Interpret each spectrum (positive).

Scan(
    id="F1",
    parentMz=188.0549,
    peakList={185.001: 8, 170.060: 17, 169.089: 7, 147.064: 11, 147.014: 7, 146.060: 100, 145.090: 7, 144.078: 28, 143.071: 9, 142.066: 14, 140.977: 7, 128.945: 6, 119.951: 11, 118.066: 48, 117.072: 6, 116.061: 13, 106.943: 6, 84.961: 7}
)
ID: Low-mass fragments fit 142.066 C10H8N+, 118.066 C8H8N+. Eluted at 61 s.

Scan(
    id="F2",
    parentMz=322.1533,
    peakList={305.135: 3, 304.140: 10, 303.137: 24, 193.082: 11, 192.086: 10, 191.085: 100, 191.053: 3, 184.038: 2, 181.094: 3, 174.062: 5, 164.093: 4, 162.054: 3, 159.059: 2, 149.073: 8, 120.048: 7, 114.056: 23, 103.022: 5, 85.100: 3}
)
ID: Best ion formula, uncertain: C19H20N3O2+. A better scan would help confirm this. Eluted at 135 s.
Assigned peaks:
- 114.056 C5H8NO2+
- 191.085 C15H11+

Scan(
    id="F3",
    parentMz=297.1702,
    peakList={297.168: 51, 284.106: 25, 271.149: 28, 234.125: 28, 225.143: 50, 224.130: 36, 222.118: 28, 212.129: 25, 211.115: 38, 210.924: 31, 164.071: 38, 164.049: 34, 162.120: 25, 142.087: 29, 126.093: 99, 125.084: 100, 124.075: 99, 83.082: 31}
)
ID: No confident match or formula. Eluted at 215 s.

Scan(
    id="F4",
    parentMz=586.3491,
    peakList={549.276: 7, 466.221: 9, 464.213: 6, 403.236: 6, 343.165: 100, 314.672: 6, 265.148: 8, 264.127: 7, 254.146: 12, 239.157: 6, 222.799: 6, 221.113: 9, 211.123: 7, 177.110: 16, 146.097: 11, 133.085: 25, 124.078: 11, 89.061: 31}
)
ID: Low-mass fragments fit 146.097 C10H12N+, 89.061 C4H9O2+. Often a marker: 89.061 (polyethylene glycol unit); isomers are possible. Eluted at 241 s.

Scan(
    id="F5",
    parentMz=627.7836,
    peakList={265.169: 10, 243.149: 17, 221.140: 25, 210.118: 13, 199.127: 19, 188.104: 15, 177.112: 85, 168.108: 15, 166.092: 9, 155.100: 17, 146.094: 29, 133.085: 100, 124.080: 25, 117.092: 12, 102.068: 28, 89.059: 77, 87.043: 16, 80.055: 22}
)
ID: Low-mass fragments fit 117.092 C6H13O2+, 89.059 C4H9O2+, 87.043 C4H7O2+. Often a marker: 89.059 (polyethylene glycol unit); isomers are possible. Eluted at 253 s.

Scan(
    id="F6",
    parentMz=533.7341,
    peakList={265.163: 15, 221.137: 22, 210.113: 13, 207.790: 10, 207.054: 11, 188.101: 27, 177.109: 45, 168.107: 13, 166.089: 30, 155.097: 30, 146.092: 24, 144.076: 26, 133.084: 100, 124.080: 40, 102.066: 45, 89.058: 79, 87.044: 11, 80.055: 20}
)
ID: Low-mass fragments fit 146.092 C5H12N3O2+, 144.076 C5H10N3O2+, 87.044 C4H7O2+. Eluted at 259 s.

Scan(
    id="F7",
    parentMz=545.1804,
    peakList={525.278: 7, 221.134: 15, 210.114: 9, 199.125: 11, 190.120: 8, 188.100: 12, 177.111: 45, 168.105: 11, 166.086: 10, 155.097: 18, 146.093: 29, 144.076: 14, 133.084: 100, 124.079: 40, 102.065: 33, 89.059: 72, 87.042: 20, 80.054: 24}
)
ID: Low-mass fragments fit 144.076 C5H10N3O2+, 102.065 C3H8N3O+, 89.059 C4H9O2+. Often a marker: 89.059 (polyethylene glycol unit); isomers are possible. Eluted at 260 s.

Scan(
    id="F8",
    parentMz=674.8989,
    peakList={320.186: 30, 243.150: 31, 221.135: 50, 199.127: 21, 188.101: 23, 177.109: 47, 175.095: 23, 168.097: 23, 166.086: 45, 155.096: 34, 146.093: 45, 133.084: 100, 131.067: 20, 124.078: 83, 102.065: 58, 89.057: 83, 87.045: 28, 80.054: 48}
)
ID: Low-mass fragments fit 102.065 C3H8N3O+, 87.045 C4H7O2+. Eluted at 264 s.

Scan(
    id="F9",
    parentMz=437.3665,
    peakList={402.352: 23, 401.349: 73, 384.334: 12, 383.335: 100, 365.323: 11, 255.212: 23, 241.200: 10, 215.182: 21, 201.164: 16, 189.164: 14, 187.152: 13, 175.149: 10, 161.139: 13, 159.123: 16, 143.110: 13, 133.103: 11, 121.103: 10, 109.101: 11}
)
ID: Best ion formula, uncertain: C27H49O4+. A better scan would help confirm this. Eluted at 310 s.

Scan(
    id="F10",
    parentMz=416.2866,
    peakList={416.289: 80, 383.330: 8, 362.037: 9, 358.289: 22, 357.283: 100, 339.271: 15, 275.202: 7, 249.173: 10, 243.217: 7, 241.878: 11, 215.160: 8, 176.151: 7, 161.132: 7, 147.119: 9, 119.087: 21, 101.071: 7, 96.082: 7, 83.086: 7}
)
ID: Low-mass fragments fit 101.071 C4H9N2O+, 96.082 C6H10N+, 83.086 C6H11+. Eluted at 315 s.

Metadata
Organism: Homo sapiens
Instrument: impact
Material: feces
Extract: ethanol-water (9:1)
Clinical group: healthy
Method: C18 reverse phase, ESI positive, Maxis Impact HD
Time: day 18
Data set: Malawi Legume Study
